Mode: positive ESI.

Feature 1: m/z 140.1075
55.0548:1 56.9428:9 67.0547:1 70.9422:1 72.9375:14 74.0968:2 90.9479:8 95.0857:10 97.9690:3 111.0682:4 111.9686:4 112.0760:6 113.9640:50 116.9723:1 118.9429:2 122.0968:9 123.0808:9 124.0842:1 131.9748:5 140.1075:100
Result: Precursor loses NH3 to 123.0808, H2O to 122.0968, C2H4 to 112.0760, CH3NO to 95.0857. Best ion formula, uncertain: C8H14NO+. Elutes at 2.8 min.

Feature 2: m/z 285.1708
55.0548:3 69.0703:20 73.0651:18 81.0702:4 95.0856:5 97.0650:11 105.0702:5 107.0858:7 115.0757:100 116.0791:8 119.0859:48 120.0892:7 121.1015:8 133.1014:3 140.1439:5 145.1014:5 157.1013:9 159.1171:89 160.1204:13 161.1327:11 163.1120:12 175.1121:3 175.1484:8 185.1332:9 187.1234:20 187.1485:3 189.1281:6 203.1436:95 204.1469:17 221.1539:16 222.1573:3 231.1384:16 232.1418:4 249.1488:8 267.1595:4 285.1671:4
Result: Precursor loses 3 H2O to 231.1384, CH2O2 + H2O to 221.1539. Likely formula C15H24O5 ([M+H]+, ion C15H25O5+). Confidence 0.77. Elutes at 2.8 min.

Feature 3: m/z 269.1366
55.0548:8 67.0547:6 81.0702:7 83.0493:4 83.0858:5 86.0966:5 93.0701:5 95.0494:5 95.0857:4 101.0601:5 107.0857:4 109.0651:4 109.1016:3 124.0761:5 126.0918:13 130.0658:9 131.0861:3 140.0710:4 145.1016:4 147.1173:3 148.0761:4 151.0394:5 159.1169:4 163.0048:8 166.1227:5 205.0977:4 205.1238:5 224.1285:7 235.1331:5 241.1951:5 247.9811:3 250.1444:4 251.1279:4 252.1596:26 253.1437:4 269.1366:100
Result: Fragments with one fitting formula: 130.0658 C9H8N+, 126.0918 C7H12NO+, 124.0761 C7H10NO+, 101.0601 C5H9O2+, 83.0858 C6H11+, 81.0702 C6H9+, 67.0547 C5H7+, 55.0548 C4H7+. Commonly read as 130.0658 (indole methylene), though other structures fit. No confident formula. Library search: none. Elutes at 2.9 min.

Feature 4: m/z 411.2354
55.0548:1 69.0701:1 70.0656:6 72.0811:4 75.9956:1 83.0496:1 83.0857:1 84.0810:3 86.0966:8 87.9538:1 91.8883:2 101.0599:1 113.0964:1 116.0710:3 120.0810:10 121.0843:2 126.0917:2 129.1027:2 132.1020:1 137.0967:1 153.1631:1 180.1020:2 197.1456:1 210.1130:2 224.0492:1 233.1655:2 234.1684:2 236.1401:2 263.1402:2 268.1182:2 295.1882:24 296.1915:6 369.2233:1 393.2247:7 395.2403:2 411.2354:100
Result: Precursor loses H2O to 393.2247. Fragments with one fitting formula: 129.1027 C6H13N2O+, 126.0917 C7H12NO+, 120.0810 C8H10N+, 116.0710 C5H10NO2+, 86.0966 C5H12N+, 84.0810 C5H10N+, 72.0811 C4H10N+, 70.0656 C4H8N+. Commonly read as 120.0810 (phenylalanine immonium), 86.0966 (leucine or isoleucine immonium), 70.0656 (proline immonium), though other structures fit. Ranked ion formulas (unconfirmed): C18H31N6O5+ (87% of fragment height). If right, neutral C18H30N6O5, [M+H]+. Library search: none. Elutes at 2.9 min.

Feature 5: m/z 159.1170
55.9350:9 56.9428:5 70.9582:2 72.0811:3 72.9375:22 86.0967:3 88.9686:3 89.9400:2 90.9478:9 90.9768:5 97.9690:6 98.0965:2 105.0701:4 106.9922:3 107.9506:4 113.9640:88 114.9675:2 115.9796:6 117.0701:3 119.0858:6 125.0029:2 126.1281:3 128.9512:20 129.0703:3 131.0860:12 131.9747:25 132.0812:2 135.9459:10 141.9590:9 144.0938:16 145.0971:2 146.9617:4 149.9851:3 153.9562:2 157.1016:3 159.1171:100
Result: Precursor loses C2H4 to 131.0860. The ion is C12H15+. May be an in-source fragment. Much of the strong signal is not assigned to this ion. Elutes at 2.8 min.

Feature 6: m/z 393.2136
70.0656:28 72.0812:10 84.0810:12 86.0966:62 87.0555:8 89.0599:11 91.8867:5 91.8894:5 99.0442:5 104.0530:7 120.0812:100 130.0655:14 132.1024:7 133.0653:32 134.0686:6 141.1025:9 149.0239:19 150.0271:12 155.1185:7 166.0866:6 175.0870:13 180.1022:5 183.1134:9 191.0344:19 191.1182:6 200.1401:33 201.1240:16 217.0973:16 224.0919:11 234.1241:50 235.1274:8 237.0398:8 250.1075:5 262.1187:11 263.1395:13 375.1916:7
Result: Main product ions: 234.1241 C12H16N3O2+, 200.1401 C9H18N3O2+, 120.0812 C8H10N+, 86.0966 C5H12N+. [M+H]+ of C19H28N4O5; a weak lead is Asn-Ile-Phe, CCC(C)C(NC(=O)C(N)CC(N)=O)C(=O)NC(Cc1ccccc1)C(=O)O or something close to it. Class: Polypeptides. Confidence 0.51. Elutes at 2.8 min.

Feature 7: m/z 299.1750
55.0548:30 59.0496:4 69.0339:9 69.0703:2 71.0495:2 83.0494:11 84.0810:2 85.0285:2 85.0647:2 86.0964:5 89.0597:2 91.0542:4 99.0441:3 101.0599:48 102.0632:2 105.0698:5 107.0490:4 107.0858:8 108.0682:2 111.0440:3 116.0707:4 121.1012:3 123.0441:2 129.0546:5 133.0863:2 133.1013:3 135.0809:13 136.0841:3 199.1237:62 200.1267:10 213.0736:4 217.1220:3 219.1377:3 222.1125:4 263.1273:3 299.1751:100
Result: Fragments with one fitting formula: 135.0809 C9H11O+, 107.0858 C8H11+, 105.0698 C8H9+, 101.0599 C5H9O2+, 86.0964 C5H12N+, 83.0494 C5H7O+, 69.0339 C4H5O+, 55.0548 C4H7+. Ranked ion formulas (unconfirmed): C18H23N2O2+ (84% of fragment height). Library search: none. Elutes at 2.9 min.

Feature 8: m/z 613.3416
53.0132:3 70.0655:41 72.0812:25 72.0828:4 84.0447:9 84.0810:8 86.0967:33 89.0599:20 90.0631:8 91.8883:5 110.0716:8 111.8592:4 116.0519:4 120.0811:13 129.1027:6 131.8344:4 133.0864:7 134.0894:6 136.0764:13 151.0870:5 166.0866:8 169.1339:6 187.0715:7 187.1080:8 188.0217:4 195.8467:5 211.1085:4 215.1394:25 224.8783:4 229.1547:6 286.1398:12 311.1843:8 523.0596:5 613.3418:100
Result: Fragments with one fitting formula: 166.0866 C9H12NO2+, 136.0764 C8H10NO+, 120.0811 C8H10N+, 89.0599 C4H9O2+, 86.0967 C5H12N+, 84.0447 C4H6NO+, 72.0812 C4H10N+, 70.0655 C4H8N+. Commonly read as 136.0764 (tyrosine immonium), 120.0811 (phenylalanine immonium), 89.0599 (polyethylene glycol unit), though other structures fit. No confident formula. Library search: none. Elutes at 2.8 min.

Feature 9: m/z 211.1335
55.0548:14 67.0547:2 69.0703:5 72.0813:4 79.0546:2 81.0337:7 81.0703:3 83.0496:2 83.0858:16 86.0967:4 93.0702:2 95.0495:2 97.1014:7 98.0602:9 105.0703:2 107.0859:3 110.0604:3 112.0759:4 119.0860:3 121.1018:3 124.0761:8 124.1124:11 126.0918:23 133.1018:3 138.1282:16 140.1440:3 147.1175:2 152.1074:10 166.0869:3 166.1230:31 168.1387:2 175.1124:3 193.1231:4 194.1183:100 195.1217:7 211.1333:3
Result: Best ion formula, uncertain: C12H19O3+. Another ion of the same compound would help confirm this. Much of the strong signal is not assigned to this ion. Elutes at 2.8 min.

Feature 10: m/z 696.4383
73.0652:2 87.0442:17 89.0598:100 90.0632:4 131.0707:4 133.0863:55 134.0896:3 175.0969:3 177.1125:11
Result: [M+NH4]+ of C30H62O16, probably HO-PEG15-OH, OCCOCCOCCOCCOCCOCCOCCOCCOCCOCCOCCOCCOCCOCCOCCO. Class: Organooxygen compounds. Confidence 0.89. Elutes at 2.9 min.
Ranked candidates for C30H62O16 [M+NH4]+: 0.89 HO-PEG15-OH, OCCOCCOCCOCCOCCOCCOCCOCCOCCOCCOCCOCCOCCOCCOCCO | 0.11 not listed

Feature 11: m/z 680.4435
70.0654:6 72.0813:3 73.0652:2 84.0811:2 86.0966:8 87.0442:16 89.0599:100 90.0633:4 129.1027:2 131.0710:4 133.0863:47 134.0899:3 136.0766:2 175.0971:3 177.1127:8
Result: Likely formula C30H62O15 ([M+NH4]+, ion C30H66NO15+). Class: Organooxygen compounds. Confidence 0.85. Elutes at 2.9 min.
Ranked candidates for C30H62O15 [M+NH4]+: 0.43 CCOCCOCCOCCOCCOCCOCCOCCOCCOCCOCCOCCOCCOCCOCCO | 0.17 OCCOCCOCCOCCOCCOCCOCCCCOCCOCCOCCOCCOCCOCCOCCO | 0.40 not listed

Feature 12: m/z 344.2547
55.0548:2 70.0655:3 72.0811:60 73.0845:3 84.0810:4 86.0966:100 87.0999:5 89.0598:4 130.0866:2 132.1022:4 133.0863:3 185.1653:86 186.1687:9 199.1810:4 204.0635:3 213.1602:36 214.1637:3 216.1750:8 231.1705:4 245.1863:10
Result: [M+H]+ of C17H33N3O4; a weak lead is Val-Leu-Ile, CCC(C)C(NC(=O)C(CC(C)C)NC(=O)C(N)C(C)C)C(=O)O or something close to it. Class: Polypeptides. Confidence 0.52. Elutes at 2.7 min.
Ranked candidates for C17H33N3O4 [M+H]+: 0.06 Val-Ile-Ile, CCC(C)C(NC(=O)C(NC(=O)C(N)C(C)C)C(C)CC)C(=O)O | 0.04 Val-Ile-Leu, CCC(C)C(NC(=O)C(N)C(C)C)C(=O)NC(CC(C)C)C(=O)O | 0.03 Val-Leu-Ile, CCC(C)C(NC(=O)C(CC(C)C)NC(=O)C(N)C(C)C)C(=O)O | 0.87 not listed

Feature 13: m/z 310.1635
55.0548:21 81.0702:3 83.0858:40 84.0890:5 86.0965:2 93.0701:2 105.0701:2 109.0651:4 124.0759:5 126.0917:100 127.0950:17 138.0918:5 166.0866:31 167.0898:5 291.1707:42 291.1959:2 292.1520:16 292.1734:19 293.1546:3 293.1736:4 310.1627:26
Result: Fragments with one fitting formula: 126.0917 C7H12NO+, 83.0858 C6H11+, 55.0548 C4H7+. No confident formula. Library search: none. Elutes at 2.9 min.

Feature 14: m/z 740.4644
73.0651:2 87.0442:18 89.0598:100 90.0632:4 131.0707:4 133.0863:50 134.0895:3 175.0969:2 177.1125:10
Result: [M+NH4]+ of C32H66O17, probably HO-PEG16-OH, OCCOCCOCCOCCOCCOCCOCCOCCOCCOCCOCCOCCOCCOCCOCCOCCO. Class: Organooxygen compounds. Confidence 0.84. Elutes at 2.9 min.
Ranked candidates for C32H66O17 [M+NH4]+: 0.84 HO-PEG16-OH, OCCOCCOCCOCCOCCOCCOCCOCCOCCOCCOCCOCCOCCOCCOCCOCCO | 0.16 not listed

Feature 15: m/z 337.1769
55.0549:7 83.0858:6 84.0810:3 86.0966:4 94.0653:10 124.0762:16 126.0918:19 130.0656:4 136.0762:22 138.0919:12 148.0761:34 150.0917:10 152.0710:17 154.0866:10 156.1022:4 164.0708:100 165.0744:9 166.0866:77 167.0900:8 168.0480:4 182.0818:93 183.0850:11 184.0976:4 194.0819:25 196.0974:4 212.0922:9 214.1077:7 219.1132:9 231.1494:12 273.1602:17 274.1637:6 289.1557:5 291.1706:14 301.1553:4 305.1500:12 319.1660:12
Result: Precursor loses H2O to 319.1660, CH4O to 305.1500, CH2O2 to 291.1706, CH2O2 + H2O to 273.1602. Likely formula C17H24N2O5 ([M+H]+, ion C17H25N2O5+). Confidence 0.81. Elutes at 3.0 min.

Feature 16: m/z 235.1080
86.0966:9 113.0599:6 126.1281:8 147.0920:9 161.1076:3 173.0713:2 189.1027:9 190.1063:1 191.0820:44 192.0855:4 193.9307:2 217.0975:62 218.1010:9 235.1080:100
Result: Precursor loses H2O to 217.0975, CH2O2 to 189.1027. Main product ions: 217.0975 C12H13N2O2+, 191.0820 C10H11N2O2+, 189.1027 C11H13N2O+, 147.0920 C9H11N2+. Tentatively 4-(2-hydroxyethyl)-6,7-dimethyl-1H-quinoxaline-2,3-dione, Cc1cc2[nH]c(=O)c(=O)n(CCO)c2cc1C (C12H14N2O3, [M+H]+). Confidence 0.55. Elutes at 2.8 min.
Ranked candidates for C12H14N2O3 [M+H]+: 0.55 4-(2-hydroxyethyl)-6,7-dimethyl-1H-quinoxaline-2,3-dione, Cc1cc2[nH]c(=O)c(=O)n(CCO)c2cc1C | 0.45 not listed

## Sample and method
Species: Homo sapiens
Mass spectrometer: Q Exactive
Sample: material: feces; extract: methanol-water (1:1); treatment: vegan diet; method: Q Exactive, C18 reverse phase, positive mode; material form: aqueous
Project: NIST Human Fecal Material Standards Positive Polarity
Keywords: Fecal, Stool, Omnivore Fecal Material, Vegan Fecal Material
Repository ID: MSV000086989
